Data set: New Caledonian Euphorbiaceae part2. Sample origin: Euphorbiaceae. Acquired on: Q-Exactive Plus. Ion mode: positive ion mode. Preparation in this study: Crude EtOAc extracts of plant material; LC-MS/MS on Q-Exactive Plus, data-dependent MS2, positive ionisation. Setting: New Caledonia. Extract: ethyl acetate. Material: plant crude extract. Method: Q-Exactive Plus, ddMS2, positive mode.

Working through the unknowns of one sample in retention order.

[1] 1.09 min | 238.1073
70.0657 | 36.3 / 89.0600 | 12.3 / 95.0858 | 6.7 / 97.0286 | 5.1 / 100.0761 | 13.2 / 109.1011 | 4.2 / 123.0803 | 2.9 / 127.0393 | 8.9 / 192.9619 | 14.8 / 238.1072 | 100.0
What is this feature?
Small ions: 127.0393 C6H7O3+, 123.0803 C8H11O+, 109.1011 C8H13+, 100.0761 C5H10NO+, 97.0286 C5H5O2+, 95.0858 C7H11+, 89.0600 C4H9O2+, 70.0657 C4H8N+.

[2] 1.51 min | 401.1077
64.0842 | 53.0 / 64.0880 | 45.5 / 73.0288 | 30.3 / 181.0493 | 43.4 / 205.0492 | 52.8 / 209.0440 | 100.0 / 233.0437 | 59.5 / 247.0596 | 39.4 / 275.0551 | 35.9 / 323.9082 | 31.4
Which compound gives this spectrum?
Small ions: 73.0288 C3H5O2+.

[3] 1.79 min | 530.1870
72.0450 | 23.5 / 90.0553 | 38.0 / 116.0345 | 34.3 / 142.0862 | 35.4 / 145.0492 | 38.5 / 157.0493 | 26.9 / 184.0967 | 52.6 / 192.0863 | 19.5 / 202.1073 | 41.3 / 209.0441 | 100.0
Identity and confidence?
Small ions: 142.0862 C7H12NO2+, 116.0345 C4H6NO3+, 90.0553 C3H8NO2+, 72.0450 C3H6NO+.

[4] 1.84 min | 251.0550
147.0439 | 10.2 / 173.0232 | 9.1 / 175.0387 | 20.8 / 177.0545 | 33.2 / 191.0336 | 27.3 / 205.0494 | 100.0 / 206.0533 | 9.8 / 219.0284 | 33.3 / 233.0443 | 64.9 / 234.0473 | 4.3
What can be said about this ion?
Not annotated.

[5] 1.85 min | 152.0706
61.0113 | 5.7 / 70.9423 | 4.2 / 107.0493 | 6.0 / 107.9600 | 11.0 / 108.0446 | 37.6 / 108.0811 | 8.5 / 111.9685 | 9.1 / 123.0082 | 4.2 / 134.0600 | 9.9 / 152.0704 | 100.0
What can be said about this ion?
Small ions: 108.0811 C7H10N+, 108.0446 C6H6NO+, 107.0493 C7H7O+.

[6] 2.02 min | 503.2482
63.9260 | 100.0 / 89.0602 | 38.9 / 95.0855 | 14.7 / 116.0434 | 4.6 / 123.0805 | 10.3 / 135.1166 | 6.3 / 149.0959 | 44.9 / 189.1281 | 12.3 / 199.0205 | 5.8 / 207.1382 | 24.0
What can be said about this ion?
Small ions: 135.1166 C10H15+, 123.0805 C8H11O+, 95.0855 C7H11+, 89.0602 C4H9O2+.

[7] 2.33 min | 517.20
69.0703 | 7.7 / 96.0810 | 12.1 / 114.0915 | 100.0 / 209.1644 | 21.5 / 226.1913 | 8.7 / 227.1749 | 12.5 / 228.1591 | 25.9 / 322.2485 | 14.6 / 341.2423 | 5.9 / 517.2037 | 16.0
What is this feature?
Small ions: 114.0915 C6H12NO+, 96.0810 C6H10N+, 69.0703 C5H9+.

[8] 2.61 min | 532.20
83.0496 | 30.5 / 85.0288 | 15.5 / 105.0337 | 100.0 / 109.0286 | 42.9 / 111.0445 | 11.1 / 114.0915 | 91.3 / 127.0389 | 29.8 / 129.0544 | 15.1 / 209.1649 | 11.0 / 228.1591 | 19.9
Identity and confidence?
Small ions: 129.0544 C6H9O3+, 127.0389 C6H7O3+, 114.0915 C6H12NO+, 111.0445 C6H7O2+, 109.0286 C6H5O2+, 85.0288 C4H5O2+, 83.0496 C5H7O+.
